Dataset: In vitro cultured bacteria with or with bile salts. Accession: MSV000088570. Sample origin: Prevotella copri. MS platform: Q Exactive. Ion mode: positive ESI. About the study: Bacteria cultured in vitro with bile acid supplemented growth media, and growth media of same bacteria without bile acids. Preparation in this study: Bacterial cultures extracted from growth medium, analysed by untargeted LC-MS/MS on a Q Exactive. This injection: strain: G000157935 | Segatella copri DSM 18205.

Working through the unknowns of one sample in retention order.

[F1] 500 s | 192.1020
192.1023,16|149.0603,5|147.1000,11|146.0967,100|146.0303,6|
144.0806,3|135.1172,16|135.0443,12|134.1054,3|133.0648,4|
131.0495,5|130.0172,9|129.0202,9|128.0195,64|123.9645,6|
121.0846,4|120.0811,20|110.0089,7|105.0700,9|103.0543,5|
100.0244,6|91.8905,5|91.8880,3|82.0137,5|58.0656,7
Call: Losses from the precursor: CH2O2 to 146.0967. Ion formula C11H14NO2+; adduct and structure open. A better scan would help confirm this. Estimated probability 0.98.

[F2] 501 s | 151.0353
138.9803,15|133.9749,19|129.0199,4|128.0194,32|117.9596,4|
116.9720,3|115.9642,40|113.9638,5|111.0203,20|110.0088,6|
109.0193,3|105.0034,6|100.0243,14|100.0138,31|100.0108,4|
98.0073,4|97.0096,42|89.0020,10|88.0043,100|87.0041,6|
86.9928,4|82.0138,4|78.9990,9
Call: Probably not a sample metabolite as such: magnesium adduct ion, MgC5H7N2O2+. A better scan would help confirm this. Estimated probability 0.77.

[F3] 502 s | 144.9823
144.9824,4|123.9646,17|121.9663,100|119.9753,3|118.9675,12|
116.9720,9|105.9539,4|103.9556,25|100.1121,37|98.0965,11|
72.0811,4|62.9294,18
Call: Likely inorganic or metal-containing ion. Estimated probability 0.80.
